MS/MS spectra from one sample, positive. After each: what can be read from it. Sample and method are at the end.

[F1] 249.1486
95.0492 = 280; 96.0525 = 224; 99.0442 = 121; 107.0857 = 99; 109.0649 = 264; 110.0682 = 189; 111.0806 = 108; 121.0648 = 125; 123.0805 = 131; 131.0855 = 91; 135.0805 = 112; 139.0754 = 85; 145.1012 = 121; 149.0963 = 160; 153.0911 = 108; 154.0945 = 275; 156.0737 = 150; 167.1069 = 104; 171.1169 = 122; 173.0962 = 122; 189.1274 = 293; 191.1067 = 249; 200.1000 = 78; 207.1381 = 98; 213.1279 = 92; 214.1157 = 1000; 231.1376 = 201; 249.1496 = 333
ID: C15H21O3+; most likely C15H20O3 as [M+H]+. No structure assigned. (p = 0.82). Retention 3.6 min.
Peaks:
- 249.1496 C15H21O3+ (precursor)
- 231.1376 C15H19O2+ loss of H2O
- 213.1279 C15H17O+ loss of 2 H2O
- 207.1381 C13H19O2+ loss of C2H2O
- 191.1067 C12H15O2+ loss of C3H6O
- 189.1274 C13H17O+ loss of C2H4O2
- 173.0962 C12H13O+ loss of C3H8O2
- 171.1169 C13H15+ loss of C2H6O3
- 167.1069 C10H15O2+ loss of C5H6O
- 153.0911 C9H13O2+ loss of C6H8O
- 139.0754 C8H11O2+
- 131.0855 C10H11+
- 111.0806 C7H11O+
- 109.0649 C7H9O+
- 107.0857 C8H11+
- 99.0442 C5H7O2+
- 95.0492 C6H7O+

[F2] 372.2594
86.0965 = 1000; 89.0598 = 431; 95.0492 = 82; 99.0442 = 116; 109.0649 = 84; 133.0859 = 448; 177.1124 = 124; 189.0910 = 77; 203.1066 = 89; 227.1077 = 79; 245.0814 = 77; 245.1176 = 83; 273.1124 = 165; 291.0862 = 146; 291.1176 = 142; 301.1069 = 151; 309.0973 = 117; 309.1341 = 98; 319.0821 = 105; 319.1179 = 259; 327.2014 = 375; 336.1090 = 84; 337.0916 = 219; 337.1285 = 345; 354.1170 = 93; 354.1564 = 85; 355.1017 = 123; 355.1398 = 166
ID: The ion is C16H38NO8+. Class: Organooxygen compounds. This scan alone may not settle the call. (p = 0.94). Retention 3.3 min.
Peaks:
- 327.2014 C14H31O8+ loss of C2H7N
- 203.1066 C13H15O2+
- 189.0910 C12H13O2+
- 177.1124 C8H17O4+
- 109.0649 C7H9O+
- 99.0442 C5H7O2+
- 95.0492 C6H7O+
- 89.0598 C4H9O2+

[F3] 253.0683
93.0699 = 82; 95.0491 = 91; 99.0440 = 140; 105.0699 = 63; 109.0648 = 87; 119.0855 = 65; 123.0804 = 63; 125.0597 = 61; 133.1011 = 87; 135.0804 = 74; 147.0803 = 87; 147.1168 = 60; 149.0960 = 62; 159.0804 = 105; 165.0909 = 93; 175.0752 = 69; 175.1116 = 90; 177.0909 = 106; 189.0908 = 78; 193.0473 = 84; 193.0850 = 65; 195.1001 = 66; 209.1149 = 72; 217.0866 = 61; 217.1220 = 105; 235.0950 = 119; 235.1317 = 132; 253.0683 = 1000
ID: The ion is C10H14NaO6+. Another ion of the same compound would help confirm this. Retention 3.4 min.

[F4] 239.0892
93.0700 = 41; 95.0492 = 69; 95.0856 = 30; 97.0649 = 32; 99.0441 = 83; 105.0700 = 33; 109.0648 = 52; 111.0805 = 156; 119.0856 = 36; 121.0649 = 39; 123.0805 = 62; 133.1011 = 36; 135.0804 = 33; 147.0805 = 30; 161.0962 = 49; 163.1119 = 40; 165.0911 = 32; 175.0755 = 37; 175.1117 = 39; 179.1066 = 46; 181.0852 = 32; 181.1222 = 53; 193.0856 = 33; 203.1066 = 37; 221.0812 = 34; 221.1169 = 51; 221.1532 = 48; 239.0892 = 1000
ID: C10H16NaO5+; most likely C10H16O5 as [M+Na]+. No structure assigned. (p = 0.83). Retention 3.6 min.
Peaks:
- 239.0892 C10H16NaO5+ (precursor)
- 181.0852 C10H13O3+ loss of H3NaO2
- 165.0911 C10H13O2+ loss of H3NaO3
- 147.0805 C10H11O+ loss of H5NaO4
- 119.0856 C9H11+
- 111.0805 C7H11O+
- 109.0648 C7H9O+
- 105.0700 C8H9+
- 99.0441 C5H7O2+
- 97.0649 C6H9O+
- 95.0856 C7H11+
- 95.0492 C6H7O+
- 93.0700 C7H9+

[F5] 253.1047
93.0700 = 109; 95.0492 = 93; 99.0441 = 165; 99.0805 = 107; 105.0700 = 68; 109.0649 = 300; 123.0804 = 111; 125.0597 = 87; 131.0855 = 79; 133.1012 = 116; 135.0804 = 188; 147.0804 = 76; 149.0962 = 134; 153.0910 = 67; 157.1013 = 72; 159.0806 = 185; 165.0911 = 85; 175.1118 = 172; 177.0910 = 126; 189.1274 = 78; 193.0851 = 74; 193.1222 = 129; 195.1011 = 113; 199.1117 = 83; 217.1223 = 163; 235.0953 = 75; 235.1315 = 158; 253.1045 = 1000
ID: Ion formula probably C11H18NaO5+. (p = 0.66). Retention 3.3 min.
Peaks:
- 253.1045 C11H18NaO5+ (precursor)
- 195.1011 C11H15O3+ loss of H3NaO2
- 193.0851 C11H13O3+ loss of H5NaO2
- 177.0910 C11H13O2+ loss of H5NaO3
- 165.0911 C10H13O2+ loss of CH5NaO3
- 159.0806 C11H11O+ loss of H7NaO4
- 153.0910 C9H13O2+
- 147.0804 C10H11O+
- 131.0855 C10H11+
- 125.0597 C7H9O2+
- 109.0649 C7H9O+
- 105.0700 C8H9+
- 99.0805 C6H11O+
- 99.0441 C5H7O2+
- 95.0492 C6H7O+
- 93.0700 C7H9+

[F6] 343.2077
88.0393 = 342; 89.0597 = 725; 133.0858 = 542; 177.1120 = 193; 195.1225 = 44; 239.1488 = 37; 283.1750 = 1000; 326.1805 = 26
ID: [M+NH4]+ of C13H27NO8; best candidate, uncertain: NC(=O)OCCOCCOCCOCCOCCOCCO. Class: Carboxylic acids and derivatives. (p = 0.62). Retention 3.3 min.
Candidates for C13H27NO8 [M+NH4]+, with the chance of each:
- NC(=O)OCCOCCOCCOCCOCCOCCO (0.62)
- none of these (0.38)
Peaks:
- 283.1750 C12H27O7+ loss of CH4N2O
- 195.1225 C8H19O5+
- 177.1120 C8H17O4+
- 89.0597 C4H9O2+
- 88.0393 C3H6NO2+

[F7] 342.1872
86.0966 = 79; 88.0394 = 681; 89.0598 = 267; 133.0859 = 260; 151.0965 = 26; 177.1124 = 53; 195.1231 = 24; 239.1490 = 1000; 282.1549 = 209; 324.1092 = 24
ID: Ion formula probably C12H28N3O8+. (p = 0.69). Retention 3.2 min.
Peaks:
- 282.1549 C11H24NO7+ loss of CH4N2O
- 239.1490 C10H23O6+
- 177.1124 C8H17O4+
- 89.0598 C4H9O2+
- 88.0394 C3H6NO2+
- 86.0966 C5H12N+

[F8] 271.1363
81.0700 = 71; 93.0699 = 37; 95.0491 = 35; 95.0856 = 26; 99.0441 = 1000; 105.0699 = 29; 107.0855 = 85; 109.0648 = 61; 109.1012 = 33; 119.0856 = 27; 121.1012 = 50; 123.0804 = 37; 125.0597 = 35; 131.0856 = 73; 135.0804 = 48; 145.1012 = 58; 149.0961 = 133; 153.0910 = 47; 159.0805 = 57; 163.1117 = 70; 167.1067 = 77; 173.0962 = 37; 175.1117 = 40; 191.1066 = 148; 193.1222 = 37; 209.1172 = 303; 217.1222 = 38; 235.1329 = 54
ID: Ranked ion formulas (unconfirmed): C14H23O3S+ (100% of fragment height). If C14H23O3S+: main product ions: 235.1329 C14H19O3+, 209.1172 C12H17O3+, 191.1066 C12H15O2+, 167.1067 C10H15O2+, 163.1117 C11H15O+, 159.0805 C11H11O+, 153.0910 C9H13O2+, 131.0856 C10H11+, 109.0648 C7H9O+, 107.0855 C8H11+, 99.0441 C5H7O2+, 81.0700 C6H9+. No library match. Retention 3.1 min.

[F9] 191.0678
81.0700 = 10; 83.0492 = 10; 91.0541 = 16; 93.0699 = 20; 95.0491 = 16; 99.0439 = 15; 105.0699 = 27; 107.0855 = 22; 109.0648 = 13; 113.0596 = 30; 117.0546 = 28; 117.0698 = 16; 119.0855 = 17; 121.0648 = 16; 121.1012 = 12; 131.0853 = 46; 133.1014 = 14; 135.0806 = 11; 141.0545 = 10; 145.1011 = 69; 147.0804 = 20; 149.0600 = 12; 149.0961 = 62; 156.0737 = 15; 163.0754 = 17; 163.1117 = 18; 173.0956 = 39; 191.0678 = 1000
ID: The ion is C9H12NaO3+. Another ion of the same compound would help confirm this. Retention 3.4 min.

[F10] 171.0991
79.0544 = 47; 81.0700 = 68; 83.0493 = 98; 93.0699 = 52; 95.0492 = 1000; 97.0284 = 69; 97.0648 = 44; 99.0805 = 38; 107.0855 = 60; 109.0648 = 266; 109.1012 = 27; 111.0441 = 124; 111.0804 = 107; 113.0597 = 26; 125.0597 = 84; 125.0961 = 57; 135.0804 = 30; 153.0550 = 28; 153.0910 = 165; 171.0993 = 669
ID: Ion formula probably C7H16NaO3+. Another ion of the same compound would help confirm this. Retention 3.3 min.

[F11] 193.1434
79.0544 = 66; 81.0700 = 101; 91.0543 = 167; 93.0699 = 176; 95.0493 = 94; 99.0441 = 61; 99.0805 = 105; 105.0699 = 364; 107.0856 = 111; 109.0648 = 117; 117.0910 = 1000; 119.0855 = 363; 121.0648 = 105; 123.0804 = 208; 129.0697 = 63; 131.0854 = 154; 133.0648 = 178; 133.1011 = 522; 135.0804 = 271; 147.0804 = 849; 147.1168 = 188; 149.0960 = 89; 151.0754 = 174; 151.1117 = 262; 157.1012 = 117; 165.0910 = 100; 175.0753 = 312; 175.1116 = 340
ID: C9H21O4+; most likely C9H20O4 as [M+H]+. No structure assigned. Much of the strong signal is not assigned to this ion. Retention 3.4 min.

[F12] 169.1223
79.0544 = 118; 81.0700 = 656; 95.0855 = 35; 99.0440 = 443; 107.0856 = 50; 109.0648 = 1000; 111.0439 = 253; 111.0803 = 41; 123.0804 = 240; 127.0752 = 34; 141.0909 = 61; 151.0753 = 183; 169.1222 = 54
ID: C10H17O2+; most likely C10H16O2 as [M+H]+. No structure assigned. (p = 0.89). Retention 3.5 min.
Candidates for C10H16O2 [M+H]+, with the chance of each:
- diosphenol, CC1=C(O)C(=O)C(C(C)C)CC1 (0.05)
- Geranic acid, CC(C)=CCCC(C)=CC(=O)O (0.05)
- Massoia lactone, CCCCCC1CC=CC(=O)O1 (0.04)
- none of these (0.86)
Peaks:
- 169.1222 C10H17O2+ (precursor)
- 141.0909 C8H13O2+ loss of C2H4
- 111.0803 C7H11O+ loss of C3H6O
- 111.0439 C6H7O2+ loss of C4H10
- 109.0648 C7H9O+ loss of C3H8O
- 107.0856 C8H11+ loss of C2H6O2
- 99.0440 C5H7O2+ loss of C5H10
- 81.0700 C6H9+ loss of C4H8O2
- 79.0544 C6H7+ loss of C4H10O2

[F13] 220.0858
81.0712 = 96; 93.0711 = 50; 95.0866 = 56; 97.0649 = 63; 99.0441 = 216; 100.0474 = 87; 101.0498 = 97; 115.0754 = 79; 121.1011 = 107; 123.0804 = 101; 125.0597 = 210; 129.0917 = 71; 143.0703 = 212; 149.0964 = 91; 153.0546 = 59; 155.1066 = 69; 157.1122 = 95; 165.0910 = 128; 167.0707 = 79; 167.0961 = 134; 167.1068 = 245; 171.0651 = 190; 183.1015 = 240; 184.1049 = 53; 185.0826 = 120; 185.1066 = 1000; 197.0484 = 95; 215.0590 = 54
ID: Low-mass fragments fit 155.1066 C9H15O2+, 153.0546 C8H9O3+, 143.0703 C7H11O3+, 129.0917 C7H13O2+, 125.0597 C7H9O2+, 115.0754 C6H11O2+, 99.0441 C5H7O2+, 97.0649 C6H9O+. No confident formula. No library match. Retention 3.2 min.

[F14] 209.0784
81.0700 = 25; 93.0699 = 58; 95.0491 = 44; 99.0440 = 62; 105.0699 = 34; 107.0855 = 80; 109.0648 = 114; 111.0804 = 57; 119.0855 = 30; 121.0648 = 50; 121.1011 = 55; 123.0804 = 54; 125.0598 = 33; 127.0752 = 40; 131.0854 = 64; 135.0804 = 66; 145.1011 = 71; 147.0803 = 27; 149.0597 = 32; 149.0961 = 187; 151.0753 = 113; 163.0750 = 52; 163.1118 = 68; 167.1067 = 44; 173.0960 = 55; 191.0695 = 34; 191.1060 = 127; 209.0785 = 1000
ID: Ion formula probably C9H14NaO4+. Possibly formed in the source. (p = 0.80). Retention 3.5 min.
Peaks:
- 209.0785 C9H14NaO4+ (precursor)
- 151.0753 C9H11O2+ loss of H3NaO2
- 149.0597 C9H9O2+ loss of H5NaO2
- 127.0752 C7H11O2+ loss of C2H3NaO2
- 125.0598 C7H9O2+ loss of C2H5NaO2
- 111.0804 C7H11O+ loss of C2H3NaO3
- 109.0648 C7H9O+
- 107.0855 C8H11+
- 105.0699 C8H9+
- 99.0440 C5H7O2+
- 95.0491 C6H7O+
- 93.0699 C7H9+
- 81.0700 C6H9+

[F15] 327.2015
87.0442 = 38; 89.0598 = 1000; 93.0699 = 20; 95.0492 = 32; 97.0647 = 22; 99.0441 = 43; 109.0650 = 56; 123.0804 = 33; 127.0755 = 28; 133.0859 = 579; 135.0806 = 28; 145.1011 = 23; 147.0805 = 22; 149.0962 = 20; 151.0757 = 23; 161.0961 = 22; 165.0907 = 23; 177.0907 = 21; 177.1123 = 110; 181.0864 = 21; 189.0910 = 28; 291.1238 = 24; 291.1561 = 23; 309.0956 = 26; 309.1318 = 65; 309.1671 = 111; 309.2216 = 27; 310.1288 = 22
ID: [M+H]+ of C14H30O8; a weak lead is heptaethylene glycol, OCCOCCOCCOCCOCCOCCOCCO or something close to it. (p = 0.67). Retention 3.3 min.
Candidates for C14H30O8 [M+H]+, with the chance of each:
- heptaethylene glycol, OCCOCCOCCOCCOCCOCCOCCO (0.13)
- none of these (0.87)
Peaks:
- 177.1123 C8H17O4+
- 109.0650 C7H9O+
- 99.0441 C5H7O2+
- 89.0598 C4H9O2+

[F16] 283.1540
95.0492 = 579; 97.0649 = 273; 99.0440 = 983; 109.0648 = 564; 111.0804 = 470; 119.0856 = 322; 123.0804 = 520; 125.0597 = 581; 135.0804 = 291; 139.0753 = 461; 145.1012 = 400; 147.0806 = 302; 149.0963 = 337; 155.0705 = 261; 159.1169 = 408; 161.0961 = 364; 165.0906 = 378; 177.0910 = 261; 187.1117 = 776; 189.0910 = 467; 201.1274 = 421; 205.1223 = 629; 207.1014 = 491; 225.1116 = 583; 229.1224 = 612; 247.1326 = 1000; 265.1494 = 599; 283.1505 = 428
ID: C15H23O5+; most likely C15H22O5 as [M+H]+. No structure assigned. (p = 0.77). Retention 3.1 min.
Candidates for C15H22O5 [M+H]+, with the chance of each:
- artemisinin, CC1CCC2C(C)C(=O)OC3OC4(C)CCC1C32OO4 (0.13)
- CC1COC2OC3(C)CCC4C(C)C(=O)CC1C24OO3 (0.07)
- CCC1C(=O)OC2OC3(C)CCC4CCCC1C42OO3 (0.05)
- CC1CCC2CC(=O)OC3(C)OC4(C)CCC1C23OO4 (0.04)
- CC12CC3OC4CCC(=O)OC4CC3OC1CCCO2 (0.04)
- none of these (0.67)
Peaks:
- 247.1326 C15H19O3+ loss of 2 H2O
- 229.1224 C15H17O2+ loss of 3 H2O
- 225.1116 C12H17O4+ loss of C3H6O
- 207.1014 C12H15O3+ loss of C3H8O2
- 205.1223 C13H17O2+ loss of C2H6O3
- 201.1274 C14H17O+ loss of CH6O4
- 189.0910 C12H13O2+ loss of C3H10O3
- 187.1117 C13H15O+ loss of C2H8O4
- 177.0910 C11H13O2+
- 165.0906 C10H13O2+
- 161.0961 C11H13O+
- 159.1169 C12H15+
- 155.0705 C8H11O3+
- 147.0806 C10H11O+
- 139.0753 C8H11O2+
- 125.0597 C7H9O2+
- 119.0856 C9H11+
- 111.0804 C7H11O+
- 109.0648 C7H9O+
- 99.0440 C5H7O2+
- 97.0649 C6H9O+
- 95.0492 C6H7O+

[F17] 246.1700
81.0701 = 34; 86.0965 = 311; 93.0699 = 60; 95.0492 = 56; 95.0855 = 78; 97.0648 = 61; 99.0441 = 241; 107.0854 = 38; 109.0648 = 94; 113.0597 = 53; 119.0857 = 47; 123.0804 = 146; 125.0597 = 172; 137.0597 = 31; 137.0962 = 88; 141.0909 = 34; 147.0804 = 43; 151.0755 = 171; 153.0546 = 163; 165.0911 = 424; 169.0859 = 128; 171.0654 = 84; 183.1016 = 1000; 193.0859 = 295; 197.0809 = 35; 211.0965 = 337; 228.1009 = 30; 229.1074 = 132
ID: Ion formula probably C12H24NO4+. (p = 0.88). Retention 3.2 min.
Peaks:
- 183.1016 C10H15O3+ loss of C2H9NO
- 169.0859 C9H13O3+ loss of C3H11NO
- 165.0911 C10H13O2+ loss of C2H11NO2
- 151.0755 C9H11O2+ loss of C3H13NO2
- 147.0804 C10H11O+ loss of C2H13NO3
- 137.0962 C9H13O+
- 125.0597 C7H9O2+
- 119.0857 C9H11+
- 113.0597 C6H9O2+
- 109.0648 C7H9O+
- 99.0441 C5H7O2+
- 97.0648 C6H9O+
- 95.0855 C7H11+
- 95.0492 C6H7O+
- 93.0699 C7H9+

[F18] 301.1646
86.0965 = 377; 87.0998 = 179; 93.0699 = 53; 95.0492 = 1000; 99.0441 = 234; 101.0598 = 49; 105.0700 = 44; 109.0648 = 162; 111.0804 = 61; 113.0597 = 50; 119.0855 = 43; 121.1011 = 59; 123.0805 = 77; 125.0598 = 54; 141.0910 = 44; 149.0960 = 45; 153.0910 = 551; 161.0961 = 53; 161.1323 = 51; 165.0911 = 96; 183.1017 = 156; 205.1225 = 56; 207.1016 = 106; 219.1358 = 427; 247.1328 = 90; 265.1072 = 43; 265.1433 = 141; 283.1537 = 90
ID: Precursor loses 2 H2O to 265.1433. Low-mass fragments fit 161.1323 C12H17+, 125.0598 C7H9O2+, 111.0804 C7H11O+, 109.0648 C7H9O+, 99.0441 C5H7O2+, 95.0492 C6H7O+, 93.0699 C7H9+, 86.0965 C5H12N+. No confident formula. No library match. Retention 3.4 min.

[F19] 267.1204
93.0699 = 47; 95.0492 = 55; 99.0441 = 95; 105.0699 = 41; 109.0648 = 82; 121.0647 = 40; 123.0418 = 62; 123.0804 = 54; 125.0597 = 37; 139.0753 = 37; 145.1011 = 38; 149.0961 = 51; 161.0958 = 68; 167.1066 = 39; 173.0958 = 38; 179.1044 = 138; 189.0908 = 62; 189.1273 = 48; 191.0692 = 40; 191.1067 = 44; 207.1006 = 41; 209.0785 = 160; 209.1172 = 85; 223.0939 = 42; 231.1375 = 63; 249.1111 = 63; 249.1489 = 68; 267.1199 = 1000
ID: Ion formula probably C12H20NaO5+. (p = 0.81). Retention 3.5 min.
Peaks:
- 267.1199 C12H20NaO5+ (precursor)
- 223.0939 C10H16NaO4+ loss of C2H4O
- 209.1172 C12H17O3+ loss of H3NaO2
- 209.0785 C9H14NaO4+ loss of C3H6O
- 191.1067 C12H15O2+ loss of H5NaO3
- 189.0908 C12H13O2+ loss of H7NaO3
- 179.1044 C9H16NaO2+ loss of C3H4O3
- 173.0958 C12H13O+ loss of H7NaO4
- 167.1066 C10H15O2+
- 161.0958 C11H13O+
- 139.0753 C8H11O2+
- 125.0597 C7H9O2+
- 123.0418 C5H8NaO2+
- 109.0648 C7H9O+
- 105.0699 C8H9+
- 99.0441 C5H7O2+
- 95.0492 C6H7O+
- 93.0699 C7H9+

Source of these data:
Source given for the study: environmental samples
Mass spectrometer: Q Exactive
Preparation in this study: DOM solid-phase extracted on PPL cartridges, eluted with methanol; LC-MS on Q Exactive.
Sample: extract: PPL solid-phase extraction, methanol; material: seawater dissolved organic matter (PPL extract); setting: water depth 900 m
Title: DOM - Patagonia Fjord
Accession: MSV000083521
